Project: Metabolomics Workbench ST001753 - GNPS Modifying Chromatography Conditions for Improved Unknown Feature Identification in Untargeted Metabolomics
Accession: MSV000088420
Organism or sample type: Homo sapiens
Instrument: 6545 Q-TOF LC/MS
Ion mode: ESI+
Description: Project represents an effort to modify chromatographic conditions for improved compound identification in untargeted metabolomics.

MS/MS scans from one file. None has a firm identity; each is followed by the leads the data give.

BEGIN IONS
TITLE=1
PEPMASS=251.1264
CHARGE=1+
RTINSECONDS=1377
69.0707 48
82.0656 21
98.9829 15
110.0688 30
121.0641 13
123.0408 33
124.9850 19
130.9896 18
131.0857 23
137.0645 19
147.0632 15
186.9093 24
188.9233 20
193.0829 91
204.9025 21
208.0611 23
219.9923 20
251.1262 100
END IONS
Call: Best ion formula, uncertain: C12H20NaO4+. This spectrum alone may not be enough to confirm it. Confidence 0.62.
Peaks: 69.0707: C5H9+; 121.0641: C8H9O+; 123.0408: C5H8NaO2+; 124.9850: C3H2NaO4+; 131.0857: C10H11+; 193.0829: C9H14NaO3+ (C3H6O lost); 251.1262: C12H20NaO4+ precursor

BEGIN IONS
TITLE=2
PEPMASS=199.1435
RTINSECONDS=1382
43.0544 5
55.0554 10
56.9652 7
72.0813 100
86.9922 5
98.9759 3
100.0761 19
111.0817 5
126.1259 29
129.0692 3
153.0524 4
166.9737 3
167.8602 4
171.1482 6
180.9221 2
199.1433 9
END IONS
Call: Best ion formula, uncertain: C10H19N2O2+. This spectrum alone may not be enough to confirm it. Confidence 0.71.
Peaks: 43.0544: C3H7+; 72.0813: C4H10N+; 100.0761: C5H10NO+ (C5H9NO lost); 171.1482: C9H19N2O+ (CO lost); 199.1433: C10H19N2O2+ precursor
Possible structures for C10H18N2O2 [M+H]+ (probability): 32% 3,6-Diisopropylpiperazine-2,5-dione, CC(C)C1NC(=O)C(C(C)C)NC1=O; 68% something else

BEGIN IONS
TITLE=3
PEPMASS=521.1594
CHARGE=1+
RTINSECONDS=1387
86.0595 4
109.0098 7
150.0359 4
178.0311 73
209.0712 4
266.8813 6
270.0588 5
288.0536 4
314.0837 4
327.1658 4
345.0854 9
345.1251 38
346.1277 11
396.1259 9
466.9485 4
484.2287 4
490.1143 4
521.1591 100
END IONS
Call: Best ion formula, uncertain: C24H29N2O9S+. Confidence 0.56.
Peaks: 86.0595: C4H8NO+; 109.0098: C6H5S+; 150.0359: C8H8NS+; 178.0311: C9H8NOS+; 270.0588: C15H12NO2S+; 288.0536: C11H14NO6S+; 314.0837: C17H16NO3S+; 345.0854: C14H19NO7S+•; 345.1251: C18H21N2O3S+; 396.1259: C22H22NO4S+; 490.1143: C23H24NO9S+ (CH5N lost); 521.1591: C24H29N2O9S+ precursor
Possible structures for C24H28N2O9S [M+H]+ (probability): 10% CNCCN1C(=O)C(O)C(c2ccc(OC3OC(C(=O)O)C(O)C(O)C3O)cc2)Sc2ccccc21 (in silico); 90% something else

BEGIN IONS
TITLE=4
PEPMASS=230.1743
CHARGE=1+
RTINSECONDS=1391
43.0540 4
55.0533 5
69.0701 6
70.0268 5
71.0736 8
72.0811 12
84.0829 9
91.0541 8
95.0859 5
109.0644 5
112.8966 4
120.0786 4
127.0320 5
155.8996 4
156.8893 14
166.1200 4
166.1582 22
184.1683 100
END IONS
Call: Ion C12H24NO3+, likely [M+H]+ of C12H23NO3; structure open. Confidence 0.76.
Peaks: 55.0533: C4H7+; 69.0701: C5H9+; 72.0811: C4H10N+; 91.0541: C7H7+; 95.0859: C7H11+; 109.0644: C7H9O+; 166.1582: C11H20N+ (CH2O2 + H2O lost); 184.1683: C11H22NO+ (CH2O2 lost)

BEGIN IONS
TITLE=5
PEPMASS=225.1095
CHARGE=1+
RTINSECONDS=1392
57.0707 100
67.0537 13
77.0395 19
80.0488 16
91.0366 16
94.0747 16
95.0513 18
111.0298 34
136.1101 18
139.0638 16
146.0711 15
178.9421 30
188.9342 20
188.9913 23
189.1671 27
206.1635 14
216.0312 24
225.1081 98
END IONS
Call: Low-mass fragments fit 80.0488 C5H6N+, 67.0537 C5H7+. Formula: undetermined. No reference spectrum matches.

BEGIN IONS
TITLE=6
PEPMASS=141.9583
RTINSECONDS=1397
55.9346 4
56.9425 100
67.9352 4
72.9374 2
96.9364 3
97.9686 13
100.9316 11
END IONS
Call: Likely inorganic or metal-containing ion. Confidence 0.80.

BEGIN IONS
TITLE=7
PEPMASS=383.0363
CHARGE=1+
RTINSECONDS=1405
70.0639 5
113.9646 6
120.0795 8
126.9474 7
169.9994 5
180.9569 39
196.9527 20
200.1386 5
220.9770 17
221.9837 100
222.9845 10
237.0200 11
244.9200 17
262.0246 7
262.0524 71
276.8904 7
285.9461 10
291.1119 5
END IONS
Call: Likely inorganic or metal-containing ion. Confidence 0.80.

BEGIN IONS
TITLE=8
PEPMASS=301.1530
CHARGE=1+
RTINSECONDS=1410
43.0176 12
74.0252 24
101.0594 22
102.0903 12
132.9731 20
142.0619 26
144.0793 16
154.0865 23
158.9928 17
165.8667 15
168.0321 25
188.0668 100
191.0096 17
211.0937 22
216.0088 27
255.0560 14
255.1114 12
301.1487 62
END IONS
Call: Mass differences fit C2H6O to 255.1114. Low-mass fragments fit 154.0865 C8H12NO2+, 101.0594 C5H9O2+, 43.0176 C2H3O+. Formula: undetermined. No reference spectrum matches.

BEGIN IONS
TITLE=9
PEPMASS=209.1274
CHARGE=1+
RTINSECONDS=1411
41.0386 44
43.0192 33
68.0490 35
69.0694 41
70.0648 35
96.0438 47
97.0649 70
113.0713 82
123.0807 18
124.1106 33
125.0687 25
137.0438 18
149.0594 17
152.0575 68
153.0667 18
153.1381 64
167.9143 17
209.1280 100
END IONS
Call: Best ion formula, uncertain: C11H17N2O2+. This spectrum alone may not be enough to confirm it. Confidence 0.74.
Peaks: 41.0386: C3H5+; 68.0490: C4H6N+; 69.0694: C5H9+; 70.0648: C4H8N+; 96.0438: C5H6NO+; 97.0649: C6H9O+; 113.0713: C5H9N2O+ (C6H8O lost); 123.0807: C8H11O+ (C3H6N2O lost); 149.0594: C9H9O2+ (C2H8N2 lost); 152.0575: C7H8N2O2+•; 153.1381: C9H17N2+ (C2O2 lost); 209.1280: C11H17N2O2+ precursor

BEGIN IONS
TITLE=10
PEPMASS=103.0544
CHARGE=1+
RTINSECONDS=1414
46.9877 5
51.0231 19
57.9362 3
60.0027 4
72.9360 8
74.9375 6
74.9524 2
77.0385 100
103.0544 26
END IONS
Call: Best ion formula, uncertain: C8H7+. Confidence 0.81.
Peaks: 51.0231: C4H3+ (C4H4 lost); 77.0385: C6H5+ (C2H2 lost); 103.0544: C8H7+ precursor

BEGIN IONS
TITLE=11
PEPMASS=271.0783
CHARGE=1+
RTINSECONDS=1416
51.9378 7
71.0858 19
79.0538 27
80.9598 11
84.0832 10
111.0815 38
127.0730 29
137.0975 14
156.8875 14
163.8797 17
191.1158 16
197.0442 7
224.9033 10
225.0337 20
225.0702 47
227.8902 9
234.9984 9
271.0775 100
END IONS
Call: Low-mass fragments fit 79.0538 C6H7+, 71.0858 C5H11+. Formula: undetermined. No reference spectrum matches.

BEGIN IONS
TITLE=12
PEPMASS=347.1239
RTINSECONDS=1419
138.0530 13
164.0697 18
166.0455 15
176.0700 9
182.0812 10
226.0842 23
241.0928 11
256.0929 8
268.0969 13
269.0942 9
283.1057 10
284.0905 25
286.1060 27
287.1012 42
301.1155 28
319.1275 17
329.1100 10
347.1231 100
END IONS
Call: Ion C17H19N2O6+, likely [M+H]+ of C17H18N2O6; structure open. Confidence 0.78.
Peaks: 164.0697: C9H10NO2+; 176.0700: C10H10NO2+; 182.0812: C9H12NO3+; 241.0928: C11H15NO5+•; 256.0929: C12H16O6+•; 268.0969: C16H14NO3+ (CH5NO3 lost); 283.1057: C16H15N2O3+ (CH2O2 + H2O lost); 284.0905: C16H14NO4+ (CH5NO2 lost); 286.1060: C16H16NO4+ (CH3NO2 lost); 287.1012: C15H15N2O4+ (C2H4O2 lost); 319.1275: C16H19N2O5+ (CO lost); 347.1231: C17H19N2O6+ precursor

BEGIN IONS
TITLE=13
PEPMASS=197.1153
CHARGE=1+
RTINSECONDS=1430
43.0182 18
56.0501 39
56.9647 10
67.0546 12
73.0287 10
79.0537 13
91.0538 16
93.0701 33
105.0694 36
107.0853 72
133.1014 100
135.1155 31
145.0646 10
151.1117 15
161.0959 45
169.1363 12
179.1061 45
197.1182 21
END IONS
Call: Best ion formula, uncertain: C9H18NaO3+. This spectrum alone may not be enough to confirm it.

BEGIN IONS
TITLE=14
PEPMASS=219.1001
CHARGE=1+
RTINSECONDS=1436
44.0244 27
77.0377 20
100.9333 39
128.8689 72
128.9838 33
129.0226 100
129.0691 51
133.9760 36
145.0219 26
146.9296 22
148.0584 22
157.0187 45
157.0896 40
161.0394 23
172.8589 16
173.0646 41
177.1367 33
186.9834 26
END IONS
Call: Low-mass fragments fit 129.0691 C10H9+, 77.0377 C6H5+. Formula: undetermined. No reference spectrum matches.

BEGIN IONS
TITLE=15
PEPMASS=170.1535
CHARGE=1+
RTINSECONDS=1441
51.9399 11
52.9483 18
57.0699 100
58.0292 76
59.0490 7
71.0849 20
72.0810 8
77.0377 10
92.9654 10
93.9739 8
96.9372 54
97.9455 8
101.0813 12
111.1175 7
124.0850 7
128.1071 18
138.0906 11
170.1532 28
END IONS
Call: Best ion formula, uncertain: C10H20NO+. Confidence 0.62.
Peaks: 57.0699: C4H9+; 58.0292: C2H4NO+; 59.0490: C3H7O+; 71.0849: C5H11+ (C5H9NO lost); 72.0810: C4H10N+ (C6H10O lost); 77.0377: C6H5+ (C4H15NO lost); 111.1175: C8H15+ (C2H5NO lost); 128.1071: C7H14NO+ (C3H6 lost); 170.1532: C10H20NO+ precursor

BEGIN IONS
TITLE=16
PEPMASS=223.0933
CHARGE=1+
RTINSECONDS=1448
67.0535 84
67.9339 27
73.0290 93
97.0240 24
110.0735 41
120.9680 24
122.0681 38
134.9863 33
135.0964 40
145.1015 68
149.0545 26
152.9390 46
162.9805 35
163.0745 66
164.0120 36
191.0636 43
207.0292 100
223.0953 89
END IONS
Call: Low-mass fragments fit 73.0290 C3H5O2+, 67.0535 C5H7+. Formula: undetermined. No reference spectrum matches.

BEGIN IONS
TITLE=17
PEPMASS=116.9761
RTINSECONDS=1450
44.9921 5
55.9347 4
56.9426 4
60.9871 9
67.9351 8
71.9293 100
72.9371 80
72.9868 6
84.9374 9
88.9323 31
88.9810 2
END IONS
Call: Likely inorganic or metal-containing ion. Confidence 0.80.

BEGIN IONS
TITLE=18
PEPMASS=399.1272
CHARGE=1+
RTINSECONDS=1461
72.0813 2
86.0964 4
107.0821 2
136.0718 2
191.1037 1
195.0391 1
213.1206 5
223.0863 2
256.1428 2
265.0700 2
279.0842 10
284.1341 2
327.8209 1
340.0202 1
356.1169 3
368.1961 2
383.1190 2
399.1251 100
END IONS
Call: Tentatively Riboflavin, Cc1cc2nc3c(=O)[nH]c(=O)nc-3n(CC(O)C(O)C(O)CO)c2cc1C (C17H20N4O6, [M+Na]+). Class: Pteridines and derivatives. Confidence 0.58.
Peaks: 72.0813: C4H10N+; 86.0964: C5H12N+; 136.0718: C3H10N3O3+; 191.1037: C10H16NaO2+; 195.0391: C8H7N2O4+; 223.0863: C14H11N2O+; 256.1428: C15H18N3O+; 399.1251: C17H20N4NaO6+ precursor
Possible structures for C17H20N4O6 [M+Na]+ (probability): 58% Riboflavin, Cc1cc2nc3c(=O)[nH]c(=O)nc-3n(CC(O)C(O)C(O)CO)c2cc1C; 42% something else

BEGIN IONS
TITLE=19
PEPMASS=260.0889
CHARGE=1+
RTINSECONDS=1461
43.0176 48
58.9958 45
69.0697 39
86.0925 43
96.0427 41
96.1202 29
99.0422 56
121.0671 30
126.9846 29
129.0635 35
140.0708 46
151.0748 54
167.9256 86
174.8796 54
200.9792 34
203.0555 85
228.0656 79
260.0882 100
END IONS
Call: Low-mass fragments fit 140.0708 C7H10NO2+, 69.0697 C5H9+, 43.0176 C2H3O+. Formula: undetermined. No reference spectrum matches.

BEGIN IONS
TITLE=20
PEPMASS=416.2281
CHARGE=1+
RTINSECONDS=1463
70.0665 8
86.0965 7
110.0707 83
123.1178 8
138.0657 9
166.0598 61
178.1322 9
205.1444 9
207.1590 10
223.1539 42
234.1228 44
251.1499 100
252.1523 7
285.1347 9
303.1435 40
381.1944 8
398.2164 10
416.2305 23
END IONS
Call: Tentatively CC(C)CC(N)C(=O)NC(Cc1cnc[nH]1)C(=O)NC(Cc1ccccc1)C(=O)O or a related isomer (C21H29N5O4, [M+H]+). Class: Polypeptides. Confidence 0.51.
Peaks: 86.0965: C5H12N+; 110.0707: C5H8N3+; 138.0657: C6H8N3O+; 166.0598: C7H8N3O2+; 205.1444: C11H17N4+; 223.1539: C11H19N4O+; 234.1228: C12H16N3O2+; 251.1499: C12H19N4O2+; 285.1347: C15H17N4O2+; 303.1435: C15H19N4O3+; 398.2164: C21H28N5O3+ (H2O lost); 416.2305: C21H30N5O4+ precursor
Possible structures for C21H29N5O4 [M+H]+ (probability): 51% CC(C)CC(N)C(=O)NC(Cc1cnc[nH]1)C(=O)NC(Cc1ccccc1)C(=O)O; 6% CCC(C)C(N)C(=O)NC(Cc1cnc[nH]1)C(=O)NC(Cc1ccccc1)C(=O)O; 43% something else

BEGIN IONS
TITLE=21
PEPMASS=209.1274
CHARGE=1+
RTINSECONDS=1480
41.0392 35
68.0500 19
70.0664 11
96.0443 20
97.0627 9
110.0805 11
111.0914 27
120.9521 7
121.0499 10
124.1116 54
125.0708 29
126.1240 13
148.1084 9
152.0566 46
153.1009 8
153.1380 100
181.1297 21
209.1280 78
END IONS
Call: Best ion formula, uncertain: C11H17N2O2+. This spectrum alone may not be enough to confirm it. Confidence 0.61.
Peaks: 41.0392: C3H5+; 68.0500: C4H6N+; 96.0443: C5H6NO+; 111.0914: C6H11N2+ (C5H6O2 lost); 124.1116: C8H14N+ (C3H3NO2 lost); 125.0708: C6H9N2O+ (C5H8O lost); 153.1009: C8H13N2O+ (C3H4O lost); 153.1380: C9H17N2+ (C2O2 lost); 209.1280: C11H17N2O2+ precursor

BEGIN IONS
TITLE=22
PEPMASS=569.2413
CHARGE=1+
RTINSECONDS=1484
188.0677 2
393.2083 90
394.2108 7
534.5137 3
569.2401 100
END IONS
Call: Ion C22H42NaO15+, likely [M+Na]+ of C22H42O15; structure open. A better scan would help confirm this. Confidence 0.77.
Peaks: 393.2083: C16H34NaO9+; 569.2401: C22H42NaO15+ precursor
Possible structures for C22H42O15 [M+Na]+ (probability): 11% O=C(O)C1OC(OCCOCCOCCOCCOCCOCCOCCOCCO)C(O)C(O)C1O (in silico); 89% something else

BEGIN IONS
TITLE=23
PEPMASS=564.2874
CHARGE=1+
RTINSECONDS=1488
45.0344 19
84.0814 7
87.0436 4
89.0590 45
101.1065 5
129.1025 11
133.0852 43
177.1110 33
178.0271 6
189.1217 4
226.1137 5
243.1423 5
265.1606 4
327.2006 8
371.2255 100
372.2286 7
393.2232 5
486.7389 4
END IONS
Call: Ion C22H46NO15+, likely [M+NH4]+ of C22H42O15; structure open. Another ion of the same compound would help confirm this. Confidence 0.77.
Peaks: 87.0436: C4H7O2+; 89.0590: C4H9O2+; 133.0852: C6H13O3+; 177.1110: C8H17O4+; 327.2006: C14H31O8+; 371.2255: C16H35O9+

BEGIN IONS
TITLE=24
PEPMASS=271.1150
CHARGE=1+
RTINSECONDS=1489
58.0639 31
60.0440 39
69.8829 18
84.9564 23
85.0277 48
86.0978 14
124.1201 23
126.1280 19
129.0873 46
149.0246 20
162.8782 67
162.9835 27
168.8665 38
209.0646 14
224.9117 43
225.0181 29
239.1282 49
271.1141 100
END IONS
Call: Low-mass fragments fit 85.0277 C4H5O2+, 60.0440 C2H6NO+. Formula: undetermined. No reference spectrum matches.

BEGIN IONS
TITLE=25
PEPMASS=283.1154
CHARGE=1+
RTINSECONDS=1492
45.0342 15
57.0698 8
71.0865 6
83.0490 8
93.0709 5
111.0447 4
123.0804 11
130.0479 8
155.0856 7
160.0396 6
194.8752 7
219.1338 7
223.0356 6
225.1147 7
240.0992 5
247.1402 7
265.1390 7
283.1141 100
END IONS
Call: Low-mass fragments fit 155.0856 C12H11+, 123.0804 C8H11O+, 83.0490 C5H7O+, 57.0698 C4H9+, 45.0342 C2H5O+. Formula: undetermined. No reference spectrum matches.
